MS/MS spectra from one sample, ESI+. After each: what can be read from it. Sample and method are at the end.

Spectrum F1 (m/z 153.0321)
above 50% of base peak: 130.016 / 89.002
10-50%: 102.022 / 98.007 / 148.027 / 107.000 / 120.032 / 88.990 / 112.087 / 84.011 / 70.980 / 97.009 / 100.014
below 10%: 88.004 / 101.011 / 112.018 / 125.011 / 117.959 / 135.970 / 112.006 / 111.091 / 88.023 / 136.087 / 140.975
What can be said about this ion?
Likely magnesium adduct ion: MgC5H9N2S+. Observed at 285 s.

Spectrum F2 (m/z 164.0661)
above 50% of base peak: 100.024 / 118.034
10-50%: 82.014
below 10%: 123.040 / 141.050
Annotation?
Likely magnesium adduct ion: MgC6H10N3O+. Observed at 307 s.

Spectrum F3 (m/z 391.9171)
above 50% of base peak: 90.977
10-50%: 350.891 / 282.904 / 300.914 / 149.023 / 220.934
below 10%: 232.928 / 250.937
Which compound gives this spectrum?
Likely inorganic or metal-containing ion. Observed at 314 s.

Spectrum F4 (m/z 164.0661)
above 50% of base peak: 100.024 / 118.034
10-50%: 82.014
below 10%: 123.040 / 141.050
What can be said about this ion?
Likely magnesium adduct ion: MgC6H10N3O+. Observed at 349 s.

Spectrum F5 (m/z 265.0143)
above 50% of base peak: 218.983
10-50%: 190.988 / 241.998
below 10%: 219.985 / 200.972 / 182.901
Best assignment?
Likely metal adduct ion. Observed at 362 s.

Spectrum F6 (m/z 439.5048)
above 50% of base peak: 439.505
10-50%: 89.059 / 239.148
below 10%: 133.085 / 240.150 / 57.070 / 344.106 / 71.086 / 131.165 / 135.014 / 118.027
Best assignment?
Not annotated. Observed at 388 s.

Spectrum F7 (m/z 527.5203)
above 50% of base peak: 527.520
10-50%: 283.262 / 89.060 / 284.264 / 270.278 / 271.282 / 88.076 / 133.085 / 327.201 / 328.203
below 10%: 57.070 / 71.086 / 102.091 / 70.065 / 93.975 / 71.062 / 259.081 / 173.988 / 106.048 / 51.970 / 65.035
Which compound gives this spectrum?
Best ion formula, uncertain: C33H68NO3+. What was isolated is the M+1 isotope of that ion. Observed at 392 s.

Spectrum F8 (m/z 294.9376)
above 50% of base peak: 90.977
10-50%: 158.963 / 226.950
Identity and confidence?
Likely inorganic or metal-containing ion. Observed at 403 s.

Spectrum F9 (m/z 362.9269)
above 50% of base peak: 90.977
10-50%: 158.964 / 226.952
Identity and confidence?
Likely inorganic or metal-containing ion. Observed at 414 s.

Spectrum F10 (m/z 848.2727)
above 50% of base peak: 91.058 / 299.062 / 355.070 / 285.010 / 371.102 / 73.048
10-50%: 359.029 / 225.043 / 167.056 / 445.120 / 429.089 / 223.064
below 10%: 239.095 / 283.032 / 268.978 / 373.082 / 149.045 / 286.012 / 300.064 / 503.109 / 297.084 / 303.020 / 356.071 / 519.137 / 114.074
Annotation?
Likely siloxane background ion. Observed at 414 s.

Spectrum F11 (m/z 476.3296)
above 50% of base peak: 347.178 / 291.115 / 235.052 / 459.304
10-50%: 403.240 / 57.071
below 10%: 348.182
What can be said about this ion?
Tentatively bis(2,4-ditert-butylphenyl) hydrogen phosphite, CC(C)(C)c1ccc(OP(O)Oc2ccc(C(C)(C)C)cc2C(C)(C)C)c(C(C)(C)C)c1 (C28H43O3P, [M+NH4]+). Class: Benzene and substituted derivatives. Observed at 415 s.
Candidates for C28H43O3P [M+NH4]+, with the chance of each: bis(2,4-ditert-butylphenyl) hydrogen phosphite, CC(C)(C)c1ccc(OP(O)Oc2ccc(C(C)(C)C)cc2C(C)(C)C)c(C(C)(C)C)c1, p=0.58 | other, p=0.42
Annotated peaks: 57.071 = C4H9+ | 291.115 = C16H20O3P+ | 347.178 = C20H28O3P+ | 403.240 = C24H36O3P+ | 459.304 = C28H44O3P+

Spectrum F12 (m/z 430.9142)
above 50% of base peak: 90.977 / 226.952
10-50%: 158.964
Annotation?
Likely inorganic or metal-containing ion. Observed at 416 s.

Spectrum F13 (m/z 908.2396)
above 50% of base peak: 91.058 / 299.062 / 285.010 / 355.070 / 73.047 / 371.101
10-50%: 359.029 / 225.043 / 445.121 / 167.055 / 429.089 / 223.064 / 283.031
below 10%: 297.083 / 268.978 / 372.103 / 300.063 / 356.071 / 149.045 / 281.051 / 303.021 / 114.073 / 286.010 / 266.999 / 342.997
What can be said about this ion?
Likely siloxane background ion. Observed at 419 s.

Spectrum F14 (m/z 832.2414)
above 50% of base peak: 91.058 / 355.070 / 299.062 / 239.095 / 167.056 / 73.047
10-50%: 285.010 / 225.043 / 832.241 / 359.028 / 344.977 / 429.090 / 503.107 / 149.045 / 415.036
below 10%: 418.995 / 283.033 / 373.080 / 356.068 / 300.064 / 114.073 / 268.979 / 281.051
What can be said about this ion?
Likely siloxane background ion. Observed at 431 s.

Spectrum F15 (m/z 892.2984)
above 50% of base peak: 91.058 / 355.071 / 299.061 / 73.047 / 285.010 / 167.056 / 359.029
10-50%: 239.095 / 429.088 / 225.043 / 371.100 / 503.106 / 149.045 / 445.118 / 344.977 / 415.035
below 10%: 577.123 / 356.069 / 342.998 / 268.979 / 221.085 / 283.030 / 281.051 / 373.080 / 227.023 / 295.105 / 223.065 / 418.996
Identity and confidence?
Likely siloxane background ion. Observed at 432 s.

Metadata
Sample origin: Homo sapiens
Material: cancer cell extract
Method: positive mode LC-MS, Q Exactive
Treatment: parthenolide
Study: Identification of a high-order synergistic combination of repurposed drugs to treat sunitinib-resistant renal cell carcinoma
